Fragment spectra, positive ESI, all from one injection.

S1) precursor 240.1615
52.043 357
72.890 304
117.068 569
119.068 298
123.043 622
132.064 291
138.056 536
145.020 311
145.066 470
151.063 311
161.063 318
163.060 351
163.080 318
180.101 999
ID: [M+H]+ of C13H21NO3; a weak lead is isoetharine, CCC(NC(C)C)C(O)c1ccc(O)c(O)c1 or something close to it. Much of the strong signal is not assigned to this ion. Elutes at 2.1 min.

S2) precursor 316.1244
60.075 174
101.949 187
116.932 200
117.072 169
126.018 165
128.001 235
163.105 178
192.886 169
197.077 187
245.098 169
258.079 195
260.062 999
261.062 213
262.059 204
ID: Ion formula probably C17H19ClN3O+. Much of the strong signal is not assigned to this ion. Elutes at 2.2 min.

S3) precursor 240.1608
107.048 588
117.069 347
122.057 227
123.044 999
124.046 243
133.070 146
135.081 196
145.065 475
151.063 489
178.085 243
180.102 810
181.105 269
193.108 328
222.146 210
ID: Tentatively isoetharine, CCC(NC(C)C)C(O)c1ccc(O)c(O)c1 (C13H21NO3, [M+H]+). Confidence 0.61. Elutes at 2.3 min.
Assigned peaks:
107.048 C7H7O+
117.069 C9H9+
123.044 C7H7O2+
135.081 C9H11O+
145.065 C10H9O+
178.085 C10H12NO2+
180.102 C10H14NO2+
222.146 C13H20NO2+
Chance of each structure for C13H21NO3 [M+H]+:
isoetharine, CCC(NC(C)C)C(O)c1ccc(O)c(O)c1 0.61
other 0.39

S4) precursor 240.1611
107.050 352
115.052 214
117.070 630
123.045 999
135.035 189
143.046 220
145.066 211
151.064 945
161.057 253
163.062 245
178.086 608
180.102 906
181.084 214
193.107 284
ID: Tentatively isoetharine, CCC(NC(C)C)C(O)c1ccc(O)c(O)c1 (C13H21NO3, [M+H]+). Confidence 0.57. Elutes at 2.3 min.
Assigned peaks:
107.050 C7H7O+
115.052 C9H7+
117.070 C9H9+
123.045 C7H7O2+
145.066 C10H9O+
178.086 C10H12NO2+
180.102 C10H14NO2+
181.084 C10H13O3+
Chance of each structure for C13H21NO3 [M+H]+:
isoetharine, CCC(NC(C)C)C(O)c1ccc(O)c(O)c1 0.57
other 0.43

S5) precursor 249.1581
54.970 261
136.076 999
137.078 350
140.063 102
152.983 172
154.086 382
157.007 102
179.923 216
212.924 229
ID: Composition C12H22N2NaO2+; not identified further. A better scan would help confirm this. Much of the strong signal is not assigned to this ion. Elutes at 2.6 min.

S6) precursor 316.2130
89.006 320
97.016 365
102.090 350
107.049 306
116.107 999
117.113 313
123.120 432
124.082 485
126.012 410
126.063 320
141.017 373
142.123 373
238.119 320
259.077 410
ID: Ion formula probably C16H30NO5+. A better scan would help confirm this. Much of the strong signal is not assigned to this ion. Elutes at 2.9 min.

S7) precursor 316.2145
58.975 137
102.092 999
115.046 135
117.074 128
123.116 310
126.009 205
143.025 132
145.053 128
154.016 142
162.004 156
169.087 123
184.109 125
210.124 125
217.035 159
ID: Ion formula probably C16H30NO5+. A better scan would help confirm this. Elutes at 3.0 min.

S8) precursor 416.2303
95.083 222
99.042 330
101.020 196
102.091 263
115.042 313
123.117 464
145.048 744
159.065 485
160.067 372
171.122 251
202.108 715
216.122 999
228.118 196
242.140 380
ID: Likely formula C20H33NO8 ([M+H]+, ion C20H34NO8+). A better scan would help confirm this. Confidence 0.90. Elutes at 3.2 min.
Assigned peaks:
99.042 C5H7O2+
102.091 C5H12NO+
123.117 C9H15+
145.048 C6H9O4+
159.065 C7H11O4+
202.108 C9H16NO4+
216.122 C10H18NO4+
242.140 C12H20NO4+
Chance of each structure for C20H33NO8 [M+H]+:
COC(=O)CCC(=O)OCCN1C(C)(C)CC(OC(=O)CCC(=O)O)CC1(C)C (in silico) 0.14
other 0.86

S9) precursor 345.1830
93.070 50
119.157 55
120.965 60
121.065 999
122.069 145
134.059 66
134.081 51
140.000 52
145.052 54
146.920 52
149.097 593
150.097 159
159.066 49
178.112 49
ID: Tentatively Formoterol, COc1ccc(CC(C)NCC(O)c2ccc(O)c(NC=O)c2)cc1 (C19H24N2O4, [M+H]+). Confidence 0.57. Elutes at 3.3 min.
Assigned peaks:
93.070 C7H9+
121.065 C8H9O+
134.059 C8H8NO+
134.081 C5H12NO3+
149.097 C10H13O+
159.066 C7H11O4+
Chance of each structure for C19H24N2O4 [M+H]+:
Formoterol, COc1ccc(CC(C)NCC(O)c2ccc(O)c(NC=O)c2)cc1 0.57
COc1cccc(CC(C)NCC(O)c2ccc(O)c(NC=O)c2)c1 0.06
other 0.37

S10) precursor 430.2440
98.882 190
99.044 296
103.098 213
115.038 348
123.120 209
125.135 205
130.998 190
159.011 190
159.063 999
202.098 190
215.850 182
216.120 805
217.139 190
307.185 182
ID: [M+H]+ of C21H35NO8, probably COC(=O)CCC(=O)OCCN1C(C)(C)CC(OC(=O)CCC(=O)OC)CC1(C)C. A better scan would help confirm this. Confidence 0.73. Elutes at 3.4 min.
Assigned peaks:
99.044 C5H7O2+
115.038 C5H7O3+ (piece *C(=O)CCC(=O)OC)
130.998 C4H3O5+
159.063 C7H11O4+ (piece *CCOC(=O)CCC(=O)OC)
216.120 C10H18NO4+
Chance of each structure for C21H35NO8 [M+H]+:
COC(=O)CCC(=O)OCCN1C(C)(C)CC(OC(=O)CCC(=O)OC)CC1(C)C 0.73
other 0.27

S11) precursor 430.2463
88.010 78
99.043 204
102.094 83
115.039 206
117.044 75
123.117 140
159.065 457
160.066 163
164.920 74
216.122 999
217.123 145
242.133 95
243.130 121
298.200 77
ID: [M+H]+ of C21H35NO8, probably COC(=O)CCC(=O)OCCN1C(C)(C)CC(OC(=O)CCC(=O)OC)CC1(C)C. Confidence 0.74. Elutes at 3.4 min.
Assigned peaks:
99.043 C5H7O2+
115.039 C5H7O3+ (piece *C(=O)CCC(=O)OC)
123.117 C9H15+
159.065 C7H11O4+ (piece *CCOC(=O)CCC(=O)OC)
216.122 C10H18NO4+
298.200 C16H28NO4+
Chance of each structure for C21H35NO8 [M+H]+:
COC(=O)CCC(=O)OCCN1C(C)(C)CC(OC(=O)CCC(=O)OC)CC1(C)C 0.74
other 0.26

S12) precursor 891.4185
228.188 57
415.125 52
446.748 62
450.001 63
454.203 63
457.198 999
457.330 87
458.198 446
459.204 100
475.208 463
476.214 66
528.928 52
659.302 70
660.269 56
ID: [2M+Na]+ of C24H31FO6; a weak lead is flunisolide, CC1(C)OC2CC3C4CC(F)C5=CC(=O)C=CC5(C)C4C(O)CC3(C)C2(C(=O)CO)O1 or something close to it. This ion alone may not settle the call. Confidence 0.64. Elutes at 4.4 min.

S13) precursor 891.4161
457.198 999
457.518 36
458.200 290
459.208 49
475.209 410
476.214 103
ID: [2M+Na]+ of C24H31FO6; probably flunisolide, CC1(C)OC2CC3C4CC(F)C5=CC(=O)C=CC5(C)C4C(O)CC3(C)C2(C(=O)CO)O1 or a near isomer. This ion alone may not settle the call. Confidence 0.78. Elutes at 4.4 min.

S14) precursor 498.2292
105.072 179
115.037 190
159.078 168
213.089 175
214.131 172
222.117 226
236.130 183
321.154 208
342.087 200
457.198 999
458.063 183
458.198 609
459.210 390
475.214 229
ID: Tentatively Fluspirilen, O=C1NCN(c2ccccc2)C12CCN(CCCC(c1ccc(F)cc1)c1ccc(F)cc1)CC2 (C29H31F2N3O, [M+Na]+). This ion alone may not settle the call. Confidence 0.62. Elutes at 4.5 min.
Assigned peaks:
105.072 C5H10FO+
159.078 C9H12NaO+

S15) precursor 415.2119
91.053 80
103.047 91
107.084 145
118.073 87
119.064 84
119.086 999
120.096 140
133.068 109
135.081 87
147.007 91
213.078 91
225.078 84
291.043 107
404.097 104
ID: Likely formula C24H30O6 ([M+H]+, ion C24H31O6+). Confidence 0.71. Elutes at 5.2 min.
Assigned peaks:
91.053 C7H7+
107.084 C8H11+
119.086 C9H11+
135.081 C9H11O+
Chance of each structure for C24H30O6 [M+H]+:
Dimethyldibenzylidene sorbitol, Cc1ccc(C2OC3COC(c4ccc(C)c(C)c4)OC3C(C(O)CO)O2)cc1C 0.10
CCc1ccc(C2OC3COC(c4ccc(CC)cc4)OC3C(C(O)CO)O2)cc1 0.09
other 0.81

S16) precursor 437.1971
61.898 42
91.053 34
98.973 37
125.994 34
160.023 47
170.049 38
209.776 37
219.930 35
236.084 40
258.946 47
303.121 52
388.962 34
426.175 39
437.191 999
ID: Ion formula probably C24H30NaO6+. This ion alone may not settle the call. Elutes at 5.2 min.

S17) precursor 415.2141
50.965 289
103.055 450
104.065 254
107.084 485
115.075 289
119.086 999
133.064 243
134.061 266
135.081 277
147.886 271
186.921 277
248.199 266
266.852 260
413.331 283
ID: Ion formula probably C24H31O6+. Much of the strong signal is not assigned to this ion. Elutes at 5.3 min.

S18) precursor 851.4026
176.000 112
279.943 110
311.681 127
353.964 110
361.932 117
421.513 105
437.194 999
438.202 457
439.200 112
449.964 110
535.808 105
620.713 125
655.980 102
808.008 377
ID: Ion formula probably C48H60NaO12+. A better scan would help confirm this. Confidence 0.77. Elutes at 5.3 min.

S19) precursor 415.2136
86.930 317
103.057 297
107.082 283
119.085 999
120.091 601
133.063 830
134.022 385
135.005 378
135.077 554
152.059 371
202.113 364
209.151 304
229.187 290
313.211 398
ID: Ion formula probably C22H32NaO6+. A better scan would help confirm this. Confidence 0.72. Elutes at 5.4 min.
Assigned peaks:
119.085 C9H11+
135.077 C7H12NaO+
313.211 C19H30NaO2+
Chance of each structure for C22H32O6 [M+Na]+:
CC(=O)OCC(=CC(=O)O)CCC1C(C=O)=CC(O)C2C(C)(C)CCCC12C 0.21
other 0.79

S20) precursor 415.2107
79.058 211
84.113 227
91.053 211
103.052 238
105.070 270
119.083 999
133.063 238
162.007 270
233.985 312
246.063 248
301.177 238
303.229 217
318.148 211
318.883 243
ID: Ion formula probably C22H32NaO6+. A better scan would help confirm this. Elutes at 5.5 min.

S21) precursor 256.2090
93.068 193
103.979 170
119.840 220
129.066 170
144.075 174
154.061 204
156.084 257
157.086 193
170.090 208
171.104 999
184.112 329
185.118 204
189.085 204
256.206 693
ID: Ion formula probably C18H26N+. A better scan would help confirm this. Much of the strong signal is not assigned to this ion. Elutes at 5.6 min.

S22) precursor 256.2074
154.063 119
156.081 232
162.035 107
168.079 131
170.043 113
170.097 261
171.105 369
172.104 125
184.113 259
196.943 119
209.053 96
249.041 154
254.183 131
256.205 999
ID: Ion formula probably C18H26N+. A better scan would help confirm this. Elutes at 5.6 min.

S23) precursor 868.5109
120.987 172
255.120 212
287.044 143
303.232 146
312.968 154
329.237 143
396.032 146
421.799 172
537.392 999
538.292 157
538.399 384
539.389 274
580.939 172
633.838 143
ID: Ion formula probably C45H74NO15+. A better scan would help confirm this. Confidence 0.77. Elutes at 5.6 min.
Assigned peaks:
255.120 C13H19O5+
303.232 C20H31O2+
312.968 C7H5O14+
539.389 C31H55O7+

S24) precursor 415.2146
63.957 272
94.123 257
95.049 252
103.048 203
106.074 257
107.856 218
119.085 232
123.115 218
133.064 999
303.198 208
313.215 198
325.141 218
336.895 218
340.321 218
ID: Ion formula probably C24H31O6+. A better scan would help confirm this. Much of the strong signal is not assigned to this ion. Elutes at 5.6 min.

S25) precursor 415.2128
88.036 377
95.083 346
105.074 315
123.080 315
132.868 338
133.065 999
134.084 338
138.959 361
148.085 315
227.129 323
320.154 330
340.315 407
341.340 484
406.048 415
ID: Ion formula probably C24H31O6+. A better scan would help confirm this. Much of the strong signal is not assigned to this ion. Elutes at 5.7 min.

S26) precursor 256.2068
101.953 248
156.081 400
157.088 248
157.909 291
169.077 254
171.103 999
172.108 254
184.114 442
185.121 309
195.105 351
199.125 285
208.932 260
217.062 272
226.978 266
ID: Likely formula C18H25N ([M+H]+, ion C18H26N+). Much of the strong signal is not assigned to this ion. Elutes at 5.8 min.

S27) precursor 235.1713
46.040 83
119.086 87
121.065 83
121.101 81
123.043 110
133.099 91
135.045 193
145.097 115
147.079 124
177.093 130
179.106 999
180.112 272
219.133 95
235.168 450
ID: Ion formula probably C15H23O2+. Confidence 0.60. Elutes at 5.8 min.
Assigned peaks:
119.086 C9H11+
121.065 C8H9O+
121.101 C9H13+
123.043 C7H7O2+
133.099 C10H13+
135.045 C8H7O2+
147.079 C10H11O+
179.106 C11H15O2+
235.168 precursor

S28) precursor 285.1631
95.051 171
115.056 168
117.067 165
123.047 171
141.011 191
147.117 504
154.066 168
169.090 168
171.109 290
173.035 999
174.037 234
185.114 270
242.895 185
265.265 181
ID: Composition C15H26O3P+; not identified further. A better scan would help confirm this. Much of the strong signal is not assigned to this ion. Elutes at 5.9 min.

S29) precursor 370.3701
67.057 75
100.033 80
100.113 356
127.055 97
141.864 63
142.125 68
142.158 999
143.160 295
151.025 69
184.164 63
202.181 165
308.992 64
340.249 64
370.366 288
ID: Ion formula probably C23H48NO2+. A better scan would help confirm this. Confidence 0.79. Elutes at 6.0 min.
Assigned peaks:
100.113 C6H14N+
142.158 C9H20N+
202.181 C11H24NO2+
370.366 precursor

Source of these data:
Mass spectrometer: maXis
Preparation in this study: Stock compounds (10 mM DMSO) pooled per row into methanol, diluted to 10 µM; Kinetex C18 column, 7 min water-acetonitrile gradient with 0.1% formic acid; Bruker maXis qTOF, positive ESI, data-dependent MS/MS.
Dose: 10 µM
Extract: methanol
Run type: standard
Dataset: NIH Pharmacologically Active Library
